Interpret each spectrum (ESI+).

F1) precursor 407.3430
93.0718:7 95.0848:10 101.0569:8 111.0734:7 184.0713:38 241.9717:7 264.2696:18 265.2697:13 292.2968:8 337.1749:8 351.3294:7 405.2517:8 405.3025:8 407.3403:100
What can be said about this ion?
Fragments with one fitting formula: 95.0848 C7H11+. No confident formula. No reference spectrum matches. Observed at 525 s.

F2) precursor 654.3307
178.1179:16 186.0790:17 264.2682:18[C18H34N+] 265.2716:21 298.2780:15 319.2596:21 393.0879:21 525.1732:16 526.1846:22[C25H36O8P2+•] 581.2435:100[C29H43O8P2+ (loss of C4H11N)] 582.2462:34 583.2499:20 637.3068:86[C33H51O8P2+ (loss of NH3)] 638.3116:27
What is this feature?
Best ion formula, uncertain: C33H54NO8P2+. The call may need more than this one scan. Estimated probability 0.64. Observed at 516 s.

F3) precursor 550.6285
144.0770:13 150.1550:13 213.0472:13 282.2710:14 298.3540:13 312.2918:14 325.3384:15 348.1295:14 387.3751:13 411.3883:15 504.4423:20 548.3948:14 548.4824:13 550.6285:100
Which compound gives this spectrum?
Best ion formula, uncertain: C38H80N+. Much of the strong signal is not assigned to this ion. Observed at 577 s.

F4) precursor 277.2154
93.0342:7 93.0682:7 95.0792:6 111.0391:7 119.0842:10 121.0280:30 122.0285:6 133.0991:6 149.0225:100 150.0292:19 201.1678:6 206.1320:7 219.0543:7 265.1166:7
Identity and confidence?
Best ion formula, uncertain: C18H29O2+. Much of the strong signal is not assigned to this ion. Observed at 441 s.

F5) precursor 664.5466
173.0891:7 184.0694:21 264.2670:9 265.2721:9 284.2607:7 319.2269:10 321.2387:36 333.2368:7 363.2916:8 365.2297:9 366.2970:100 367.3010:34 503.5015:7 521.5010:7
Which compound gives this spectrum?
Best ion formula, uncertain: C40H74NO6+. This scan alone may not settle the call. Observed at 467 s.

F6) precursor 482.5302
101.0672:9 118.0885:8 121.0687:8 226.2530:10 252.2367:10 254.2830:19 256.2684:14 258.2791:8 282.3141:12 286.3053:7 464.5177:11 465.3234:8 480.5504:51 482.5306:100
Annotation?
Composition C32H68NO+; not identified further. This scan alone may not settle the call. Observed at 567 s.

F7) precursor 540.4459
104.1067:8 177.1154:7 184.0719:7 252.2660:34 264.2680:100[C18H34N+] 265.2709:37 281.2161:7 282.2791:30[C18H36NO+] 283.2847:8 286.3150:8 287.2382:8[C20H31O+] 327.2020:7[C14H31O8+] 520.5154:7 538.5927:6
What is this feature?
Best ion formula, uncertain: C28H62NO8+. This scan alone may not settle the call. Estimated probability 0.72. Observed at 508 s.

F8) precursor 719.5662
109.1010:3 124.9965:6 138.0798:3 184.0722:100[C5H15NO4P+] 185.0769:11 186.0798:3 264.2701:5 282.2770:4[C18H36NO+] 419.2390:5 423.2926:4 576.5109:4[C33H71NO4P+ (loss of C6H9NO3)] 577.5182:25 578.5214:8 719.5667:8[C39H80N2O7P+ precursor]
Which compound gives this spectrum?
Best ion formula, uncertain: C39H80N2O7P+. This scan alone may not settle the call. Estimated probability 0.62. Observed at 462 s.

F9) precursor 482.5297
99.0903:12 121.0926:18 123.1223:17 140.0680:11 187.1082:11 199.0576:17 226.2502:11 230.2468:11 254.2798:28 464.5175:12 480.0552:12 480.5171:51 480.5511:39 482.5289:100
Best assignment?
Composition C32H68NO+; not identified further. This scan alone may not settle the call. Much of the strong signal is not assigned to this ion. Observed at 535 s.

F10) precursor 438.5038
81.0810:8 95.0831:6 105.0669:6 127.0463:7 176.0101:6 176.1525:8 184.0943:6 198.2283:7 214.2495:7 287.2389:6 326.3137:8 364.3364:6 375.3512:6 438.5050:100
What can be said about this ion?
Best ion formula, uncertain: C30H64N+. This scan alone may not settle the call. Observed at 569 s.

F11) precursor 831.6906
184.0724:100[C5H15NO4P+] 185.0733:13 186.0734:12 195.0542:8 213.1164:8 339.2844:11 365.1289:8 409.2112:9 504.3029:9 546.2787:11 560.4949:8 565.1275:8 829.6725:11 831.6866:9[C47H96N2O7P+ precursor]
What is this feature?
Best ion formula, uncertain: C47H96N2O7P+. Observed at 411 s.

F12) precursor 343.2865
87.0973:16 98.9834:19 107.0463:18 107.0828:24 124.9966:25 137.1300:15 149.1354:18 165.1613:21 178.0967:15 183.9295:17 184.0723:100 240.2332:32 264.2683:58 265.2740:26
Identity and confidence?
No confident formula. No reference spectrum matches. Observed at 530 s.

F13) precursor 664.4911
135.1134:15 145.0953:20 239.2296:18 264.2693:21[C18H34N+] 286.3098:15[C18H40NO+] 360.3219:23 381.3093:21 420.2472:16 520.5206:15 522.5211:16[C34H68NO2+ (loss of CH3O6P)] 523.4723:100[C33H63O4+ (loss of C2H8NO4P)] 524.4729:40 525.4853:21[C33H65O4+ (loss of C2H6NO4P)] 661.4388:24
Identity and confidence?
Best ion formula, uncertain: C35H71NO8P+. Likely class: Glycerophospholipids. Estimated probability 0.79. Observed at 549 s.

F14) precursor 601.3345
155.0082:14 219.1809:8 261.0380:10 264.2755:8 301.1364:21 305.2101:13[C19H29O3+] 317.2149:10 320.2518:14 321.2364:11 341.3055:100[C21H41O3+] 342.3062:23 343.3040:9 365.1313:20 429.3214:8[C24H45O6+ (loss of C3H9O6P)]
Best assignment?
Tentatively the lipid LPI 18:0 (C27H53O12P, [M+H]+). Estimated probability 0.66. Observed at 435 s.

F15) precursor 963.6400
186.0764:4 341.3062:30 342.3129:5 464.3133:18 465.3157:5 466.3266:6[C23H49NO6P+] 482.0693:3 482.3243:100 482.4001:5 483.1567:3 483.3305:27 484.3290:6 546.3578:4 583.1460:3
What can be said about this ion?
Best ion formula, uncertain: C46H97N2O14P2+. This scan alone may not settle the call. Estimated probability 0.78. Observed at 446 s.

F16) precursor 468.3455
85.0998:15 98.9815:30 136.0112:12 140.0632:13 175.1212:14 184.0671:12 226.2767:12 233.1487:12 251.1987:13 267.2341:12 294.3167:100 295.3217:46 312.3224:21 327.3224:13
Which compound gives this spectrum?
Tentatively the lipid LPE O-18:0 (C23H50NO6P, [M+H]+). Observed at 455 s.

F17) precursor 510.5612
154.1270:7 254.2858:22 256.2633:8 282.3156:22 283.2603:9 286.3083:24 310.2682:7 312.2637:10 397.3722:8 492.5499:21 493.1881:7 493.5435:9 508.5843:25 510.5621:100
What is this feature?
Best ion formula, uncertain: C34H72NO+. Observed at 562 s.

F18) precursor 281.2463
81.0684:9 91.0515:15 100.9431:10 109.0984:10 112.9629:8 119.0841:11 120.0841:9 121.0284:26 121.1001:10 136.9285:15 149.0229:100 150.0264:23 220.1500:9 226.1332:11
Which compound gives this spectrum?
Best ion formula, uncertain: C18H33O2+. This scan alone may not settle the call. Much of the strong signal is not assigned to this ion. Observed at 437 s.

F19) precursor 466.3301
133.9213:8 137.1404:13 140.0665:8 141.1311:7 142.0259:13[C2H9NO4P+] 149.0657:8 159.0721:9 294.3149:100[C20H40N+ (loss of C3H9O6P)] 295.3194:33 312.3239:18[C20H42NO+ (loss of C3H7O5P)] 313.3240:13 386.8313:12 463.3492:8 464.3140:10
Annotation?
Tentatively the lipid LPE O-18:1 (C23H48NO6P, [M+H]+). Estimated probability 0.68. Observed at 460 s.

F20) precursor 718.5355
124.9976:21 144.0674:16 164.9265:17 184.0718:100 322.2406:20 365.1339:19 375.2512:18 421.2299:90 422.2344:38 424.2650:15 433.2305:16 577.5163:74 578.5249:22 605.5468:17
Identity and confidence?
Best ion formula, uncertain: C39H77NO8P+. Observed at 430 s.

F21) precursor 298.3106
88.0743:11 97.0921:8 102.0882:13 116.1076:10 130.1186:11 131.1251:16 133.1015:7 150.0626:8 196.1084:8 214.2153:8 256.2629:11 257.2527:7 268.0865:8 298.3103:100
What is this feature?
Best ion formula, uncertain: C19H40NO+. Observed at 567 s.

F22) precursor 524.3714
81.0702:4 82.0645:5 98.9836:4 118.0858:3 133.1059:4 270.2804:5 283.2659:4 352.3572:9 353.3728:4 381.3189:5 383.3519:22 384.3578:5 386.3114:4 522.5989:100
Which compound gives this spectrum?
Best ion formula, uncertain: C26H55NO7P+. Much of the strong signal is not assigned to this ion. Observed at 514 s.

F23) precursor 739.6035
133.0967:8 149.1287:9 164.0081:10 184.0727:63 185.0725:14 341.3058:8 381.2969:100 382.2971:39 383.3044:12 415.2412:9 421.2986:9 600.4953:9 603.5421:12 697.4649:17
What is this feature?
Fragments with one fitting formula: 133.0967 C5H13N2O2+. No confident formula. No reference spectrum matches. Observed at 553 s.

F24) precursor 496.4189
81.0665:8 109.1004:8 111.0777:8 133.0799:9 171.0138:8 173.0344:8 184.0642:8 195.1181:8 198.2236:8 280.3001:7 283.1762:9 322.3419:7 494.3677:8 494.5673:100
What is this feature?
Best ion formula, uncertain: C26H58NO7+. This scan alone may not settle the call. Much of the strong signal is not assigned to this ion. Observed at 508 s.

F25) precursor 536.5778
252.2686:16[C17H34N+] 253.2756:7 254.2425:10 264.2680:71[C18H34N+] 265.2733:15 268.2854:8 282.2804:24[C18H36NO+] 283.2781:12 366.3789:8 397.3616:11 398.3689:7 520.5166:8 534.5647:7 536.5760:100[C36H74NO+ precursor]
Which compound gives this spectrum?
Best ion formula, uncertain: C36H74NO+. This scan alone may not settle the call. Estimated probability 0.70. Observed at 550 s.

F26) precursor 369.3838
79.0496:11 81.0720:12 93.0682:11 95.0791:11 95.1043:12 133.0967:11 151.1455:12 187.1110:11 200.0781:12 268.2719:10 287.2689:11 324.3255:100[C21H42NO+ (loss of C2H7N)] 325.3331:36 369.3880:11
Which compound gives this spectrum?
Best ion formula, uncertain: C23H49N2O+. Estimated probability 0.85. Observed at 487 s.
Candidates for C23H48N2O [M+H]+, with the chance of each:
Stearamidopropyl dimethylamine, CCCCCCCCCCCCCCCCCC(=O)NCCCN(C)C (33%)
N-[3-(dimethylamino)propyl]-16-methylheptadecanamide, CC(C)CCCCCCCCCCCCCCC(=O)NCCCN(C)C (19%)
N-[1-(dimethylamino)propan-2-yl]octadecanamide, CCCCCCCCCCCCCCCCCC(=O)NC(C)CN(C)C (8%)
something else (40%)

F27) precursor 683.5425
90.9763:7 233.1032:8[C10H17O6+] 259.8766:7 286.3196:8 319.2633:9[C21H35O2+] 337.2741:8[C21H37O3+] 351.2509:35 352.2521:18 353.2662:100 354.0776:7 354.2680:29 357.2378:8 380.2057:8 496.4734:7
Annotation?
Best ion formula, uncertain: C38H76NaO8+. This scan alone may not settle the call. Estimated probability 0.78. Observed at 512 s.

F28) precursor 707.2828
142.9577:8[C2NaO6+] 167.1036:7[C8H16NaO2+] 184.0720:17[C9H12O4+•] 288.2401:7 293.2020:7 337.0770:7 363.2532:9[C22H35O4+] 365.1355:100 365.2034:11 366.1397:10 399.2843:7 447.7359:7 448.4302:8 564.5314:15
Identity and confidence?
Best ion formula, uncertain: C40H44NaO10+. Estimated probability 0.57. Observed at 421 s.

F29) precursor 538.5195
82.0593:4 96.0779:4 104.1030:4 166.0642:3 184.0724:7 252.2673:15[C17H34N+] 253.2682:6 264.2679:100[C18H34N+] 265.2708:18 280.2600:4 282.2755:18 283.2841:7 322.2375:3 520.5131:4
Best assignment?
Tentatively the lipid Cer 34:1;O2 (C34H67NO3, [M+H]+). This scan alone may not settle the call. Estimated probability 0.53. Observed at 472 s.

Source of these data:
Source given for the study: Pseudomonas aeruginosa group
MS platform: maXis
Health: cystic fibrosis
Setting: pH 7
Material: sputum culture in artificial CF medium
Project: WinCF pH Experiments
MassIVE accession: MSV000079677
